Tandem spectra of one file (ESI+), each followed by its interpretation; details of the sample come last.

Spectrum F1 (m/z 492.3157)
[57.0704:7][C4H9+] [69.0702:35][C5H9+] [71.0858:6][C5H11+] [81.0699:24][C6H9+] [83.0855:28][C6H11+] [95.0857:18][C7H11+] [97.1011:32][C7H13+] [111.1167:12][C8H15+] [119.0853:6][C9H11+] [121.1010:9][C9H13+]
[133.1009:10][C10H13+] [141.0180:28][C6H5O4+] [161.1318:8][C12H17+] [245.2259:32][C18H29+] [263.2357:33][C18H31O+] [280.2629:100][C18H34NO+] [281.2661:32] [457.3188:6]
-> Ion formula probably C24H46NO9+. This scan alone may not settle the call. Confidence 0.87. RT 5.3 min.

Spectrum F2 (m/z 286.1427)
[61.0401:9] [81.0701:8][C6H9+] [85.0285:100][C4H5O2+] [95.0852:7][C7H11+] [109.1006:6][C8H13+] [201.0546:74][C12H9O3+] [227.1276:7] [286.1440:34][C17H20NO3+ precursor]
-> Ion formula probably C17H20NO3+. This scan alone may not settle the call. Confidence 0.72. RT 5.3 min.

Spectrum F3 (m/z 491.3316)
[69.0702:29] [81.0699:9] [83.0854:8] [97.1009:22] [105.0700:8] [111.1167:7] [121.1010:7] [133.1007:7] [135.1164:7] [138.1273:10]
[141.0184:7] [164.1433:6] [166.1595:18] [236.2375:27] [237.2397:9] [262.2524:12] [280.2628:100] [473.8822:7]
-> By mass alone: 166.1595 C11H20N+, 164.1433 C11H18N+, 141.0184 C6H5O4+, 138.1273 C9H16N+, 135.1164 C10H15+, 133.1007 C10H13+, 121.1010 C9H13+, 111.1167 C8H15+, 105.0700 C8H9+, 97.1009 C7H13+, 83.0854 C6H11+, 81.0699 C6H9+, 69.0702 C5H9+. Candidate ion formulas, none certain: C24H47N2O8+ 0.30. RT 5.3 min.

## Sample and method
Species: Homo sapiens
Mass spectrometer: Q Exactive
Method: C18 RP-UHPLC, positive mode, Q Exactive
Material: urine
Clinical group: no diabetes, overweight
Study: IIN - Seed Urine Data
Keywords: Urine, Diabetes, Human
